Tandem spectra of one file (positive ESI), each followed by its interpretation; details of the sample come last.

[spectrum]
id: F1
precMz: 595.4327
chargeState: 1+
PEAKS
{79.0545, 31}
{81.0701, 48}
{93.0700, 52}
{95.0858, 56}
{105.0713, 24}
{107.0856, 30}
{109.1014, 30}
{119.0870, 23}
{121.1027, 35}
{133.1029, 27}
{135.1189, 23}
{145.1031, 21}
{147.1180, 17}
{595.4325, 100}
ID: Best ion formula, uncertain: C36H60NaO5+. A better scan would help confirm this. RT = 377 s.
Peaks:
- m/z 595.4325 C36H60NaO5+ precursor
- m/z 109.1014 C8H13+
- m/z 107.0856 C8H11+
- m/z 95.0858 C7H11+
- m/z 93.0700 C7H9+
- m/z 81.0701 C6H9+
- m/z 79.0545 C6H7+

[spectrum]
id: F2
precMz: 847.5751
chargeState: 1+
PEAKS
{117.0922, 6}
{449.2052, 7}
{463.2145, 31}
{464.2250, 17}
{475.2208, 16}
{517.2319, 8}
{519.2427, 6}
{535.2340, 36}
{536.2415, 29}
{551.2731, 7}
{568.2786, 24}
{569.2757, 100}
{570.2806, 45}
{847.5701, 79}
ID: Best ion formula, uncertain: C53H75N4O5+. RT = 383 s.
Peaks:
- m/z 847.5701 C53H75N4O5+ precursor
- m/z 569.2757 C33H37N4O5+
- m/z 568.2786 C34H38N3O5+
- m/z 536.2415 C34H34NO5+
- m/z 535.2340 C32H31N4O4+
- m/z 475.2208 C28H31N2O5+
- m/z 464.2250 C34H28N2+•
- m/z 449.2052 C26H29N2O5+

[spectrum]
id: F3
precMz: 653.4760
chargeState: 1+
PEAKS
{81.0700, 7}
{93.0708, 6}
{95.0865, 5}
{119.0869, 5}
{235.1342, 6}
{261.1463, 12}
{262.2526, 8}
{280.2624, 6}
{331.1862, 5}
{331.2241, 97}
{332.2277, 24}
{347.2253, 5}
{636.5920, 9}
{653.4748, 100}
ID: Best ion formula, uncertain: C39H66NaO6+. RT = 374 s.
Peaks:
- m/z 653.4748 C39H66NaO6+ precursor
- m/z 331.2241 C19H32NaO3+
- m/z 331.1862 C18H28NaO4+
- m/z 261.1463 C14H22NaO3+
- m/z 235.1342 C14H19O3+
- m/z 95.0865 C7H11+
- m/z 93.0708 C7H9+
- m/z 81.0700 C6H9+

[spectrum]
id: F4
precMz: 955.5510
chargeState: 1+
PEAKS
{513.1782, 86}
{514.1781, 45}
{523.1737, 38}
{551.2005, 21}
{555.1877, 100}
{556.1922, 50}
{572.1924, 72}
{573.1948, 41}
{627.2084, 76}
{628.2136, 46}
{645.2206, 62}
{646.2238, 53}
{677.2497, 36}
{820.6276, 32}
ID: No confident formula. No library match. RT = 390 s

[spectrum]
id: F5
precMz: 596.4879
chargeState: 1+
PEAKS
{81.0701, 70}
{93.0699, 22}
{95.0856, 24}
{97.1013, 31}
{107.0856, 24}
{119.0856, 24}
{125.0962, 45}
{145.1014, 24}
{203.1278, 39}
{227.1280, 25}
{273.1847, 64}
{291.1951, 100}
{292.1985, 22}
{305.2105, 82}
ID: Formula candidates: C35H66NO6+ (score 0.75, explains 92%). If right, neutral C35H62O6, [M+NH4]+. If C35H66NO6+: fragments: 305.2105 C19H29O3+, 291.1951 C18H27O3+, 273.1847 C18H25O2+, 227.1280 C12H19O4+, 203.1278 C10H19O4+, 145.1014 C11H13+, 125.0962 C8H13O+, 119.0856 C9H11+, 107.0856 C8H11+, 97.1013 C7H13+, 95.0856 C7H11+, 93.0699 C7H9+, 81.0701 C6H9+. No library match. RT = 385 s

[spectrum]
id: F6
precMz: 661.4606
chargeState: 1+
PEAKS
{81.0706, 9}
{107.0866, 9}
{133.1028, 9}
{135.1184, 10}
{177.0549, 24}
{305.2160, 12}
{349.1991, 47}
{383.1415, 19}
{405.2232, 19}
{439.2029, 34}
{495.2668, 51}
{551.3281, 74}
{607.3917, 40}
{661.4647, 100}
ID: Best ion formula, uncertain: C37H66NaO8+. Some main peaks are unassigned, so the spectrum may be mixed. RT = 379 s

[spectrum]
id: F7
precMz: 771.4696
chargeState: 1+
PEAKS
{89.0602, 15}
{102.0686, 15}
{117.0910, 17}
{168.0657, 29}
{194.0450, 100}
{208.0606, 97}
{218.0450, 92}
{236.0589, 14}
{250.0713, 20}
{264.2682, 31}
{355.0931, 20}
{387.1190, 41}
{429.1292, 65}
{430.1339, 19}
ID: Small ions: 89.0602 C4H9O2+. No confident formula. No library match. RT = 374 s

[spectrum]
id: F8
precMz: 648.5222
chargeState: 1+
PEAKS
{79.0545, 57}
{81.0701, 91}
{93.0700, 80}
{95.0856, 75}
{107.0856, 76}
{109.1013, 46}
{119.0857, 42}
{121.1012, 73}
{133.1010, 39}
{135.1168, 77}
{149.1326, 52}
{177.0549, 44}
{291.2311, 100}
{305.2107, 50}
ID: Best ion formula, uncertain: C39H70NO6+. RT = 375 s.
Peaks:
- m/z 305.2107 C19H29O3+
- m/z 291.2311 C19H31O2+
- m/z 177.0549 C10H9O3+
- m/z 149.1326 C11H17+
- m/z 135.1168 C10H15+
- m/z 133.1010 C10H13+
- m/z 121.1012 C9H13+
- m/z 119.0857 C9H11+
- m/z 109.1013 C8H13+
- m/z 107.0856 C8H11+
- m/z 95.0856 C7H11+
- m/z 93.0700 C7H9+
- m/z 81.0701 C6H9+
- m/z 79.0545 C6H7+

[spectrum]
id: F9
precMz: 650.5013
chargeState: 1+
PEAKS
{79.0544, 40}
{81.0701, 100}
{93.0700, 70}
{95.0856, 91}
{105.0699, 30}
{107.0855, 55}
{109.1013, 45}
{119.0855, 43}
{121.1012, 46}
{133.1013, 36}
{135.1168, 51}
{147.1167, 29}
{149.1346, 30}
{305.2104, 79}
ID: Best ion formula, uncertain: C38H68NO7+. A better scan would help confirm this. RT = 373 s.
Peaks:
- m/z 305.2104 C19H29O3+
- m/z 147.1167 C11H15+
- m/z 135.1168 C10H15+
- m/z 133.1013 C10H13+
- m/z 121.1012 C9H13+
- m/z 119.0855 C9H11+
- m/z 109.1013 C8H13+
- m/z 107.0855 C8H11+
- m/z 105.0699 C8H9+
- m/z 95.0856 C7H11+
- m/z 93.0700 C7H9+
- m/z 81.0701 C6H9+
- m/z 79.0544 C6H7+

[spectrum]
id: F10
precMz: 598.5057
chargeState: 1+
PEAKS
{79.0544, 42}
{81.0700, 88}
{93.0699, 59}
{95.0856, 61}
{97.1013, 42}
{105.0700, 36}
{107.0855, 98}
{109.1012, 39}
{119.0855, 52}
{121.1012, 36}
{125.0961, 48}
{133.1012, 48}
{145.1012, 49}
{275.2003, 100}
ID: Best ion formula, uncertain: C35H68NO6+. Another ion of the same compound would help confirm this. RT = 376 s.
Peaks:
- m/z 275.2003 C18H27O2+
- m/z 145.1012 C11H13+
- m/z 133.1012 C10H13+
- m/z 125.0961 C8H13O+
- m/z 121.1012 C9H13+
- m/z 119.0855 C9H11+
- m/z 109.1012 C8H13+
- m/z 107.0855 C8H11+
- m/z 105.0700 C8H9+
- m/z 97.1013 C7H13+
- m/z 95.0856 C7H11+
- m/z 93.0699 C7H9+
- m/z 81.0700 C6H9+
- m/z 79.0544 C6H7+

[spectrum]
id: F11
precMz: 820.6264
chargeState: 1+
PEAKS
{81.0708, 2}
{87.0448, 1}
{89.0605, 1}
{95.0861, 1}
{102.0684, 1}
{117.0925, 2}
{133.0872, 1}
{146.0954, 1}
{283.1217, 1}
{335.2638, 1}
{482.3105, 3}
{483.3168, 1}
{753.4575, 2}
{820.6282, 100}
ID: Small ions: 95.0861 C7H11+, 89.0605 C4H9O2+, 87.0448 C4H7O2+, 81.0708 C6H9+. No confident formula. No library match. RT = 388 s

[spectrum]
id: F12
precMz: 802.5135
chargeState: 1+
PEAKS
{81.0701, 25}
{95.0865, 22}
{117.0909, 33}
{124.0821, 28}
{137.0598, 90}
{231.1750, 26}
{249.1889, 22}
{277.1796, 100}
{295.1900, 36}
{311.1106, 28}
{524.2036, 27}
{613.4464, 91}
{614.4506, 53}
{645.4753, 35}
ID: Small ions: 95.0865 C7H11+, 81.0701 C6H9+. No confident formula. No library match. RT = 372 s

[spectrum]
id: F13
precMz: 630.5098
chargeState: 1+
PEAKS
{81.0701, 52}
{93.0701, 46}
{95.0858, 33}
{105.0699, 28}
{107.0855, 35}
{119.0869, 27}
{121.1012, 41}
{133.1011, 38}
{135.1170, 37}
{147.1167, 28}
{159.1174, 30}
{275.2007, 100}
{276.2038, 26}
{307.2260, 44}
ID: Ion C39H68NO5+, likely [M+NH4]+ of C39H64O5; structure open. RT = 383 s.
Peaks:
- m/z 307.2260 C19H31O3+
- m/z 275.2007 C18H27O2+
- m/z 159.1174 C12H15+
- m/z 147.1167 C11H15+
- m/z 135.1170 C10H15+
- m/z 133.1011 C10H13+
- m/z 121.1012 C9H13+
- m/z 107.0855 C8H11+
- m/z 105.0699 C8H9+
- m/z 95.0858 C7H11+
- m/z 93.0701 C7H9+
- m/z 81.0701 C6H9+

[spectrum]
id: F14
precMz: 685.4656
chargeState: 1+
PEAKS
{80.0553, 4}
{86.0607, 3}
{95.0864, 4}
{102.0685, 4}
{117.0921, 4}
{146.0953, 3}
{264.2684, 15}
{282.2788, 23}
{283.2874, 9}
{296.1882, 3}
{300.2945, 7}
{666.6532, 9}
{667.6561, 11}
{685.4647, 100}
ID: Small ions: 95.0864 C7H11+, 86.0607 C4H8NO+. No confident formula. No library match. RT = 389 s

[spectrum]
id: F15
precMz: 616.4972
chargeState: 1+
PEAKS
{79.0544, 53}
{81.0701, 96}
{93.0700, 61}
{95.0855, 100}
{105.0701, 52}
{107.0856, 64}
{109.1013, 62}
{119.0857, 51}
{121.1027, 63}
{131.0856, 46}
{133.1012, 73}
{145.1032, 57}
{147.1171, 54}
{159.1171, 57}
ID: Ion C38H66NO5+, likely [M+NH4]+ of C38H62O5; structure open. RT = 384 s.
Peaks:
- m/z 159.1171 C12H15+
- m/z 147.1171 C11H15+
- m/z 133.1012 C10H13+
- m/z 131.0856 C10H11+
- m/z 119.0857 C9H11+
- m/z 109.1013 C8H13+
- m/z 107.0856 C8H11+
- m/z 105.0701 C8H9+
- m/z 95.0855 C7H11+
- m/z 93.0700 C7H9+
- m/z 81.0701 C6H9+
- m/z 79.0544 C6H7+

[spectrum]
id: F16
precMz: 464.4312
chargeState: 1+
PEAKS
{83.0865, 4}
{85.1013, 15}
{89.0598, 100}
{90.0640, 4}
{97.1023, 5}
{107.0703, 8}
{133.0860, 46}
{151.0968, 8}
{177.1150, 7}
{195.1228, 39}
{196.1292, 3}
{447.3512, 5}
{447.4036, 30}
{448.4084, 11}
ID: [M+NH4]+ of C26H54O5; a weak lead is 2-[2-[2-(2-octadecoxyethoxy)ethoxy]ethoxy]ethanol, CCCCCCCCCCCCCCCCCCOCCOCCOCCOCCO or something close to it. Class: Organooxygen compounds. RT = 376 s.
Structure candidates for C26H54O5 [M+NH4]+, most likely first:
- 2-[2-[2-(2-octadecoxyethoxy)ethoxy]ethoxy]ethanol, CCCCCCCCCCCCCCCCCCOCCOCCOCCOCCO 0.69
- none of these 0.31
Peaks:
- m/z 447.4036 C26H55O5+ (loss of NH3)
- m/z 195.1228 C8H19O5+
- m/z 151.0968 C6H15O4+
- m/z 107.0703 C4H11O3+
- m/z 85.1013 C6H13+
- m/z 83.0865 C6H11+

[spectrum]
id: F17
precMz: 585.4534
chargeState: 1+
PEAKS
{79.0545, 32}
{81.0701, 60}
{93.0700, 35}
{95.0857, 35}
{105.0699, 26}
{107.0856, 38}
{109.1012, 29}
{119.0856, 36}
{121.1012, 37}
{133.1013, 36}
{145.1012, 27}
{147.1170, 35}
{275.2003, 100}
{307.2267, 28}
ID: Best ion formula, uncertain: C37H61O5+. RT = 383 s.
Peaks:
- m/z 307.2267 C19H31O3+
- m/z 275.2003 C18H27O2+
- m/z 147.1170 C11H15+
- m/z 145.1012 C11H13+
- m/z 133.1013 C10H13+
- m/z 121.1012 C9H13+
- m/z 119.0856 C9H11+
- m/z 109.1012 C8H13+
- m/z 107.0856 C8H11+
- m/z 105.0699 C8H9+
- m/z 95.0857 C7H11+
- m/z 93.0700 C7H9+
- m/z 81.0701 C6H9+
- m/z 79.0545 C6H7+

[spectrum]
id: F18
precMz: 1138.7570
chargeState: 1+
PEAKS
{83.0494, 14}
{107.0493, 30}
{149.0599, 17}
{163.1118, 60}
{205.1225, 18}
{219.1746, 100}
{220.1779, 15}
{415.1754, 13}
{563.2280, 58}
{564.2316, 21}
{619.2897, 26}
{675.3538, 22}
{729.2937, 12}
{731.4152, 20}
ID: Best ion formula, uncertain: C69H104NO12+. RT = 378 s.
Structure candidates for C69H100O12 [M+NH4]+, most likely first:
- CC(C)(C)c1cc(CCC(=O)OC(OC(=O)CCc2cc(C(C)(C)C)c(O)c(C(C)(C)C)c2)(OC(=O)CCc2cc(C(C)(C)C)c(O)c(C(C)(C)C)c2)OC(=O)CCc2cc(C(C)(C)C)c(O)c(C(C)(C)C)c2)cc(C(C)(C)C)c1O 0.11
- CC(C)(C)c1cc(CCC(=O)OCC(COC(=O)CCc2cc(C(C)(C)C)c(O)c(C(C)(C)C)c2)(COC(=O)CCc2cc(C(C)(C)C)c(O)c(C(C)(C)C)c2)COC(=O)CCc2cc(C(C)(C)C)c(O)c(C(C)(C)C)c2)ccc1O 0.09
- none of these 0.80
Peaks:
- m/z 731.4152 C44H59O9+
- m/z 729.2937 C41H45O12+
- m/z 675.3538 C40H51O9+
- m/z 415.1754 C23H27O7+
- m/z 219.1746 C15H23O+
- m/z 205.1225 C13H17O2+
- m/z 163.1118 C11H15O+
- m/z 149.0599 C9H9O2+
- m/z 107.0493 C7H7O+
- m/z 83.0494 C5H7O+

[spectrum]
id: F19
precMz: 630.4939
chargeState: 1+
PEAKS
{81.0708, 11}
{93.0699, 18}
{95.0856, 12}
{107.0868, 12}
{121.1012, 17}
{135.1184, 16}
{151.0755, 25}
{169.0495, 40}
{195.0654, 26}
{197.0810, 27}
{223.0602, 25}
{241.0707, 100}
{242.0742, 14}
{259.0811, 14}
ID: Best ion formula, uncertain: C35H68NO8+. Another ion of the same compound would help confirm this. RT = 374 s.
Peaks:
- m/z 259.0811 C11H15O7+
- m/z 241.0707 C11H13O6+
- m/z 223.0602 C11H11O5+
- m/z 197.0810 C10H13O4+
- m/z 195.0654 C10H11O4+
- m/z 169.0495 C8H9O4+
- m/z 151.0755 C9H11O2+
- m/z 121.1012 C9H13+
- m/z 95.0856 C7H11+
- m/z 93.0699 C7H9+
- m/z 81.0708 C6H9+

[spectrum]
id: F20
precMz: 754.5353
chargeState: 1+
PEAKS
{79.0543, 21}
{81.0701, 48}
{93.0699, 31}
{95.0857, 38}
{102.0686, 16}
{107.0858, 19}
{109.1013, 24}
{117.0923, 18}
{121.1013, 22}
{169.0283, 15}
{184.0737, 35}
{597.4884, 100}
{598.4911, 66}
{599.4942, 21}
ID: Ion C42H77NO8P+, likely [M+H]+ of C42H76NO8P; structure open. Class: Glycerophospholipids. RT = 373 s.
Structure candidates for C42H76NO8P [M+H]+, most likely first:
- CCCCCC=CCC=CCCCCCCCC(=O)OCC(COP(=O)(O)OCCNC)OC(=O)CCCCCCCC=CCC=CCCCCC 0.30
- CCCCCC=CCC=CCCCCCCCC(=O)OCC(COP(=O)(OC)OCCN)OC(=O)CCCCCCCC=CCC=CCCCCC (in silico) 0.03
- none of these 0.67
Peaks:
- m/z 184.0737 C5H15NO4P+
- m/z 121.1013 C9H13+
- m/z 109.1013 C8H13+
- m/z 107.0858 C8H11+
- m/z 95.0857 C7H11+
- m/z 93.0699 C7H9+
- m/z 81.0701 C6H9+
- m/z 79.0543 C6H7+

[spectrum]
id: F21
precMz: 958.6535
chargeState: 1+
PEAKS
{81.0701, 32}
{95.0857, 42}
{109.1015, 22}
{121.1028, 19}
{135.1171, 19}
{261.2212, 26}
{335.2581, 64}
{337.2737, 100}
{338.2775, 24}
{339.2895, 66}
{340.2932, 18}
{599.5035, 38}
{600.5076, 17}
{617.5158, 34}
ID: Small ions: 135.1171 C10H15+, 109.1015 C8H13+, 95.0857 C7H11+, 81.0701 C6H9+. No confident formula. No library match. RT = 388 s

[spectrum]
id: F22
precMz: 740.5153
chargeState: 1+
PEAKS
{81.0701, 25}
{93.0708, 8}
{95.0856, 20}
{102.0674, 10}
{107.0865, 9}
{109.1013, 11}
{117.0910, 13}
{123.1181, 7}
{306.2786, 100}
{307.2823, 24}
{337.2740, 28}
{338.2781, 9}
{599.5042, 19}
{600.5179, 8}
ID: Small ions: 109.1013 C8H13+, 107.0865 C8H11+, 95.0856 C7H11+, 93.0708 C7H9+, 81.0701 C6H9+. No confident formula. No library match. RT = 373 s

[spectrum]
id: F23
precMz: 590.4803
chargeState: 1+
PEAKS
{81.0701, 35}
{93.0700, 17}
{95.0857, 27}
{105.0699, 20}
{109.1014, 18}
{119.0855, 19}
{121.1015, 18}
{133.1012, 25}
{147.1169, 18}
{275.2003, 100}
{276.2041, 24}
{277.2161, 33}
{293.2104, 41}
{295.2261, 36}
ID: Ion C36H64NO5+, likely [M+NH4]+ of C36H60O5; structure open. A better scan would help confirm this. RT = 374 s.
Peaks:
- m/z 295.2261 C18H31O3+
- m/z 293.2104 C18H29O3+
- m/z 277.2161 C18H29O2+
- m/z 275.2003 C18H27O2+
- m/z 147.1169 C11H15+
- m/z 133.1012 C10H13+
- m/z 121.1015 C9H13+
- m/z 119.0855 C9H11+
- m/z 109.1014 C8H13+
- m/z 105.0699 C8H9+
- m/z 95.0857 C7H11+
- m/z 93.0700 C7H9+
- m/z 81.0701 C6H9+

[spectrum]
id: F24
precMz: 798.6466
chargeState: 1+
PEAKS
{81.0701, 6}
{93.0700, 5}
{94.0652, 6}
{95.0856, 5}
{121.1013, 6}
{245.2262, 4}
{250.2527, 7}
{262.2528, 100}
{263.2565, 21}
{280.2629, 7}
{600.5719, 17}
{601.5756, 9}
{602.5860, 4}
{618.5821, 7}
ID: Tentatively the lipid HexCer 40:2;O3 (C46H87NO9, [M+H]+). RT = 389 s.
Peaks:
- m/z 618.5821 C40H76NO3+
- m/z 602.5860 C40H76NO2+
- m/z 601.5756 C37H77O5+
- m/z 600.5719 C40H74NO2+
- m/z 280.2629 C18H34NO+
- m/z 262.2528 C18H32N+
- m/z 250.2527 C17H32N+
- m/z 121.1013 C9H13+
- m/z 95.0856 C7H11+
- m/z 94.0652 C6H8N+
- m/z 93.0700 C7H9+
- m/z 81.0701 C6H9+

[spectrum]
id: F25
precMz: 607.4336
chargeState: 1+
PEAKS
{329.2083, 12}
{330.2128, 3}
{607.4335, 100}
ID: Best ion formula, uncertain: C37H60NaO5+. RT = 386 s.
Peaks:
- m/z 607.4335 C37H60NaO5+ precursor
- m/z 329.2083 C19H30NaO3+

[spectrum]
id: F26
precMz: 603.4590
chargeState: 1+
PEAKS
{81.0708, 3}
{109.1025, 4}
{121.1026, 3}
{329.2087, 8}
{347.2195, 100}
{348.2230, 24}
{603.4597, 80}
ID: Ion C35H64NaO6+, likely [M+Na]+ of C35H64O6; structure open. A better scan would help confirm this. RT = 375 s.
Peaks:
- m/z 603.4597 C35H64NaO6+ precursor
- m/z 347.2195 C19H32NaO4+
- m/z 329.2087 C19H30NaO3+

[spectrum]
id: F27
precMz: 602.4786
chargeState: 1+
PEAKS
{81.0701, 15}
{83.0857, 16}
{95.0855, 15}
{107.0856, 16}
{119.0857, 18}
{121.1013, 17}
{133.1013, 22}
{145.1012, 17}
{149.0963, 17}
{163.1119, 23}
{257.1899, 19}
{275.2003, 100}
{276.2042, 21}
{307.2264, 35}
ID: Best ion formula, uncertain: C37H64NO5+. RT = 387 s.
Peaks:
- m/z 307.2264 C19H31O3+
- m/z 275.2003 C18H27O2+
- m/z 257.1899 C18H25O+
- m/z 163.1119 C11H15O+
- m/z 149.0963 C10H13O+
- m/z 145.1012 C11H13+
- m/z 133.1013 C10H13+
- m/z 121.1013 C9H13+
- m/z 119.0857 C9H11+
- m/z 107.0856 C8H11+
- m/z 95.0855 C7H11+
- m/z 83.0857 C6H11+
- m/z 81.0701 C6H9+

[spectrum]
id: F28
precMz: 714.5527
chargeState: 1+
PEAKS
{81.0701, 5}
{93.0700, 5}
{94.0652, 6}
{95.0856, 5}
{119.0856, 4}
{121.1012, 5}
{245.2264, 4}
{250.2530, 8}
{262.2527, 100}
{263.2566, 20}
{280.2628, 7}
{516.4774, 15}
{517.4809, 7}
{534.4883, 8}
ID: Tentatively the lipid HexCer 34:2;O3 (C40H75NO9, [M+H]+). RT = 380 s.
Peaks:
- m/z 534.4883 C34H64NO3+
- m/z 516.4774 C34H62NO2+
- m/z 280.2628 C18H34NO+
- m/z 262.2527 C18H32N+
- m/z 250.2530 C17H32N+
- m/z 245.2264 C18H29+
- m/z 121.1012 C9H13+
- m/z 119.0856 C9H11+
- m/z 95.0856 C7H11+
- m/z 94.0652 C6H8N+
- m/z 93.0700 C7H9+
- m/z 81.0701 C6H9+

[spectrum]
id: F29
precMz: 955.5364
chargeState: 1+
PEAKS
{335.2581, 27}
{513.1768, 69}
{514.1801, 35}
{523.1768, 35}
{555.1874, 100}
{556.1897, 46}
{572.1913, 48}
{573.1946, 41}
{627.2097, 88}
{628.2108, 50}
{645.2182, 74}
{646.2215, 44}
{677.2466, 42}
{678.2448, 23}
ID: No confident formula. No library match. RT = 384 s

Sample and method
Species: Zea mays with Bacillus subtilis
Instrument: Q-Exactive
Preparation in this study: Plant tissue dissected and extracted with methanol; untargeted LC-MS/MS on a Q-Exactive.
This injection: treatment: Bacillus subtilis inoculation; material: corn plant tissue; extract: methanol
Data set: Corn-Bacillus Interaction V
